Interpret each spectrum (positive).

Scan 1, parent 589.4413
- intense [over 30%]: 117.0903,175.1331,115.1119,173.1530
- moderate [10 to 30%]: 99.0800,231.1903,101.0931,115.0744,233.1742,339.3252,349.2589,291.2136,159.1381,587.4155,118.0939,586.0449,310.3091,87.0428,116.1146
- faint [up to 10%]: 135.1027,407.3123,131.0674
Candidate ion formulas, none certain: C31H61N2O8+ (score 0.17, explains 65%). Small ions: 159.1381 C9H19O2+, 115.1119 C7H15O+. It comes off at 8.6 min.

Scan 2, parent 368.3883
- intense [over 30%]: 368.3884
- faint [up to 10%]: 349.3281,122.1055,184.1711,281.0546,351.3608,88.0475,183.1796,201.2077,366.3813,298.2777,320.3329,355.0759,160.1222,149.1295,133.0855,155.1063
Ion formula probably C24H50NO+. A better scan would help confirm this. It comes off at 8.8 min.

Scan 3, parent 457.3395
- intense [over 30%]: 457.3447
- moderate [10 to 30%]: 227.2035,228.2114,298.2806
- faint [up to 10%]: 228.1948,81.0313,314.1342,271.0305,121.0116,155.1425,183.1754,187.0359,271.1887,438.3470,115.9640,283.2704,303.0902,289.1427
Ion formula probably C28H45N2O3+. A better scan would help confirm this. It comes off at 8.8 min.

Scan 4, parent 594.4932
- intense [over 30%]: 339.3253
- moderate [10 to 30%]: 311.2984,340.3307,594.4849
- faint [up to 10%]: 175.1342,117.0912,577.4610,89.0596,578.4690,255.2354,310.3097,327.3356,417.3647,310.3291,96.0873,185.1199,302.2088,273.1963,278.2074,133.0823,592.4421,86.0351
Likely formula C32H64O8 ([M+NH4]+, ion C32H68NO8+). Much of the strong signal is not assigned to this ion. It comes off at 8.6 min.

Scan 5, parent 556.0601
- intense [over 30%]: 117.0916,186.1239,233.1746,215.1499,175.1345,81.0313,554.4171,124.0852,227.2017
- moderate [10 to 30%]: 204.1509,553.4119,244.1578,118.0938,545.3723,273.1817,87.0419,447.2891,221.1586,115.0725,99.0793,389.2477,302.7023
Small ions: 117.0916 C6H13O2+. It comes off at 8.8 min.

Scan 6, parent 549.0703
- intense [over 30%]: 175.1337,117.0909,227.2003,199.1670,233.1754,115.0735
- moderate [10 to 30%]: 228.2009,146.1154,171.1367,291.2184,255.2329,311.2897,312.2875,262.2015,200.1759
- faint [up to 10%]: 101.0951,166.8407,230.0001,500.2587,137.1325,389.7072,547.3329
Small ions: 137.1325 C10H17+. It comes off at 8.7 min.

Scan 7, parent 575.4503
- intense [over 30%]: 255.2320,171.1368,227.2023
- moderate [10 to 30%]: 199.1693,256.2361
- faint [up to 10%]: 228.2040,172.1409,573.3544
The ion is C32H63O8+. A better scan would help confirm this. Estimated probability 0.92. It comes off at 8.7 min.
Chance of each structure for C32H62O8 [M+H]+: CCCCCCCCCCCC(=O)OCCOCCOCCOCCOCCOC(=O)CCCCCCCCC, p=0.10; none of these, p=0.90
Peaks: 171.1368 = C10H19O2+; 199.1693 = C12H23O2+; 255.2320 = C16H31O2+

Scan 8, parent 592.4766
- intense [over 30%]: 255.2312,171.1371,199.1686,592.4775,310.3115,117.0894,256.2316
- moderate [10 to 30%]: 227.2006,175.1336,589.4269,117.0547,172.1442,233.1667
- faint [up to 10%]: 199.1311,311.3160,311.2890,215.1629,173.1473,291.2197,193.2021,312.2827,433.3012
Ion formula probably C32H66NO8+. This ion alone may not settle the call. Estimated probability 0.60. It comes off at 8.7 min.
Peaks: 117.0547 = C5H9O3+; 171.1371 = C10H19O2+; 175.1336 = C9H19O3+; 199.1311 = C11H19O3+; 199.1686 = C12H23O2+; 215.1629 = C12H23O3+; 227.2006 = C14H27O2+; 255.2312 = C16H31O2+; 310.3115 = C20H40NO+; 592.4775 = precursor

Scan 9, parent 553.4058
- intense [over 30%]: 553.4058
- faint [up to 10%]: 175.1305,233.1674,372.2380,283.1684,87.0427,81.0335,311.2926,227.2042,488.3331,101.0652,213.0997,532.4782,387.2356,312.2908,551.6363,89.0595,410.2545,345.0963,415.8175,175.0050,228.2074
Ion formula probably C30H58NaO7+. This ion alone may not settle the call. It comes off at 8.7 min.

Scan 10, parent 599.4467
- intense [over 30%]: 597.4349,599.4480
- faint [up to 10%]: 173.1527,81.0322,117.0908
Ion formula probably C32H64NaO8+. This ion alone may not settle the call. It comes off at 8.6 min.

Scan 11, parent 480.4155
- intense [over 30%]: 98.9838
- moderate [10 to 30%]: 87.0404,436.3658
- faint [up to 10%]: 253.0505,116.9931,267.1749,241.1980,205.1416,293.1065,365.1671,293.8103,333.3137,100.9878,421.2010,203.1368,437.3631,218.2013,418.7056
Likely formula C26H55O4P ([M+NH4]+, ion C26H59NO4P+). Class: Organic phosphoric acids and derivatives. Estimated probability 0.77. It comes off at 8.9 min.
Chance of each structure for C26H55O4P [M+NH4]+: didodecyl ethyl phosphate, CCCCCCCCCCCCOP(=O)(OCC)OCCCCCCCCCCCC, p=0.30; none of these, p=0.70
Peaks: 98.9838 = H4O4P+; 333.3137 = C23H41O+

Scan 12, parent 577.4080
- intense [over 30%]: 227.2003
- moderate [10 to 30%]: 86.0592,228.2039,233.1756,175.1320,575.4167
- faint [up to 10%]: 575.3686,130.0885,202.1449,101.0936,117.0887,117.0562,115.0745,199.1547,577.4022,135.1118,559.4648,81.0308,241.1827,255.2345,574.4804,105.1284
Small ions: 135.1118 C5H15N2O2+, 86.0592 C4H8NO+. It comes off at 8.6 min.

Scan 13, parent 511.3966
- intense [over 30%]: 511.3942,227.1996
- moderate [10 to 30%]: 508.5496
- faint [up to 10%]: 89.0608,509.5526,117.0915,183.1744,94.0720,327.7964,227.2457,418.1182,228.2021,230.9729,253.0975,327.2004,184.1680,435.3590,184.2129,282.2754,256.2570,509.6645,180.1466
Ion formula probably C28H56NaO6+. It comes off at 8.7 min.

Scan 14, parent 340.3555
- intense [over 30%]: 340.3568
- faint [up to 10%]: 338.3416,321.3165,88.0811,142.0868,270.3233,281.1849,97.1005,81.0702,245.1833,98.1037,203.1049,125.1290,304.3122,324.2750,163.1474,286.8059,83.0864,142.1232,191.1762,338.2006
Ion formula probably C22H46NO+. A better scan would help confirm this. It comes off at 8.5 min.

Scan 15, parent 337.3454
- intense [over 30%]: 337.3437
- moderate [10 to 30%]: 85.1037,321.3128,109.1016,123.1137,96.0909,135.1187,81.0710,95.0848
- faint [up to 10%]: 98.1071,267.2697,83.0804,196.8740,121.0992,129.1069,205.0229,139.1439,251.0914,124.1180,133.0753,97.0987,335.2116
The ion is C23H45O+. A better scan would help confirm this. It comes off at 8.6 min.

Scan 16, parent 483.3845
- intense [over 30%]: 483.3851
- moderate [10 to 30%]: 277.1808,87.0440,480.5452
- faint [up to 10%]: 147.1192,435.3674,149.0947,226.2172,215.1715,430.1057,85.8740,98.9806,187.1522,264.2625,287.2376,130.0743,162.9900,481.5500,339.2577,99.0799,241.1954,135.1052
Ion formula probably C32H51O3+. A better scan would help confirm this. It comes off at 8.8 min.

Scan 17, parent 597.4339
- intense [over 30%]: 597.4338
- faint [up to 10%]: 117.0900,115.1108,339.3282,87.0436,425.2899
Ion formula probably C32H62NaO8+. This ion alone may not settle the call. Estimated probability 0.63. It comes off at 8.7 min.
Peaks: 87.0436 = C4H7O2+; 115.1108 = C7H15O+; 117.0900 = C6H13O2+; 597.4338 = precursor

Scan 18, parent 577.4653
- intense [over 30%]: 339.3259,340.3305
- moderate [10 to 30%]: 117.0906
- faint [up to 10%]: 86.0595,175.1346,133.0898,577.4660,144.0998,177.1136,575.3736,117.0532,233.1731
Ion formula probably C32H65O8+. A better scan would help confirm this. Estimated probability 0.81. It comes off at 8.6 min.
Chance of each structure for C32H64O8 [M+H]+: CCCCCCCCCCCCCCCCCC(=O)OCCCCOCCOCCOCCOCCOCCO, p=0.22; CCCCCCCCC=CCCCCCCCCOCCOCCOCCOCCOCCOCCOCCO, p=0.03; none of these, p=0.75
Peaks: 117.0906 = C6H13O2+; 339.3259 = C22H43O2+; 577.4660 = precursor

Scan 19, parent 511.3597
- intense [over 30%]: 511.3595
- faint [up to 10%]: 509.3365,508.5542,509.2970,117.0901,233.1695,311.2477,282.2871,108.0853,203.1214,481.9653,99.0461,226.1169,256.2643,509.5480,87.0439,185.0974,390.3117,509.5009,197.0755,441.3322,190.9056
Ion formula probably C27H52NaO7+. This ion alone may not settle the call. It comes off at 8.5 min.

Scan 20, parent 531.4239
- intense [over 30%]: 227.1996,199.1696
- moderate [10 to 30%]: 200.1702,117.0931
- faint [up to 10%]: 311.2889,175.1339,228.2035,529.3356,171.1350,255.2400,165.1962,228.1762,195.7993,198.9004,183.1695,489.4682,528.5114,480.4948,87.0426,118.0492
The ion is C30H59O7+. A better scan would help confirm this. Estimated probability 0.92. It comes off at 8.7 min.
Peaks: 199.1696 = C12H23O2+; 227.1996 = C14H27O2+

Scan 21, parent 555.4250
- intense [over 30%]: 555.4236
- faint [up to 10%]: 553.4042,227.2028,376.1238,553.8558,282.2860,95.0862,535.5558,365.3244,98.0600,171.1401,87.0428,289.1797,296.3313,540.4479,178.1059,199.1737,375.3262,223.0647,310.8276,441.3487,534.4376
The ion is C30H60NaO7+. A better scan would help confirm this. It comes off at 8.7 min.

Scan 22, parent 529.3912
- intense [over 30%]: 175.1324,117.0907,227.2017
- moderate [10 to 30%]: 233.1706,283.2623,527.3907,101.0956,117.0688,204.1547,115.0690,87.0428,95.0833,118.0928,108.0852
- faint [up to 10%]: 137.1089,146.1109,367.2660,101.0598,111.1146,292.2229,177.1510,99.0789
Ion formula probably C33H53O5+. A better scan would help confirm this. Estimated probability 0.81. It comes off at 8.6 min.
Peaks: 87.0428 = C4H7O2+; 101.0598 = C5H9O2+; 101.0956 = C6H13O+; 117.0688 = C9H9+; 117.0907 = C6H13O2+; 175.1324 = C9H19O3+; 283.2623 = C18H35O2+

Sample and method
Organism: Homo sapiens
MS platform: maXis
Preparation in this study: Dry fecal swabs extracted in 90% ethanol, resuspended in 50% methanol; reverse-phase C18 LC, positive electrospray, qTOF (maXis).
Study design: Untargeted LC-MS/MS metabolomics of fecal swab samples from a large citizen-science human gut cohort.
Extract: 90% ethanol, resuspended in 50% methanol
Clinical group: unhealthy (not otherwise specified)
Material: feces
Study: AmericanGut3K dataset
MassIVE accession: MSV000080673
